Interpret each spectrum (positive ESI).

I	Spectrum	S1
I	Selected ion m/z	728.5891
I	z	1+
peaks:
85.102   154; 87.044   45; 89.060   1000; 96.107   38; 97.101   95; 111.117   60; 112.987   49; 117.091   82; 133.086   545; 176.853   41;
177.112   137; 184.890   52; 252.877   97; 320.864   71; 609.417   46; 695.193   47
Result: [M+NH4]+ of C38H78O11; a weak lead is CCCCCCCCCCCCCCCCCCOCCOCCOCCOCCOCCOCCOCCOCCOCCOCCO or something close to it. Estimated probability 0.50. It comes off at 10.8 min.
Possible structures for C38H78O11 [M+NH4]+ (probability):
- 0.50 CCCCCCCCCCCCCCCCCCOCCOCCOCCOCCOCCOCCOCCOCCOCCOCCO
- 0.50 not listed
Assigned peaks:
- m/z 117.091 C6H13O2+
- m/z 112.987 C4HO4+
- m/z 111.117 C8H15+
- m/z 97.101 C7H13+
- m/z 87.044 C4H7O2+
- m/z 85.102 C6H13+

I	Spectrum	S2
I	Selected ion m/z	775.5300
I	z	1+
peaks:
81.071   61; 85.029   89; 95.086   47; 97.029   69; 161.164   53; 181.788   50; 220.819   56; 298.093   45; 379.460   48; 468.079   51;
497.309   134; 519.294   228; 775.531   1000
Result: By mass alone: 97.029 C5H5O2+, 95.086 C7H11+, 81.071 C6H9+. It comes off at 12.1 min.

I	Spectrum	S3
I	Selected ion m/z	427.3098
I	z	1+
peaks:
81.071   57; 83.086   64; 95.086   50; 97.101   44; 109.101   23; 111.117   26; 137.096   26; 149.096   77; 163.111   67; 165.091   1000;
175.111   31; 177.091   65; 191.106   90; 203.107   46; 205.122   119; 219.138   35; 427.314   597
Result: By mass alone: 149.096 C10H13O+, 83.086 C6H11+. It comes off at 11.2 min.

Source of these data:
Source: Stachytarpheta cayennensis
Instrument: Q Exactive
Material: plant
Latitude and longitude as deposited: 21.62 N, 158.01 W
Extract: methanol-water (4:1)
Method: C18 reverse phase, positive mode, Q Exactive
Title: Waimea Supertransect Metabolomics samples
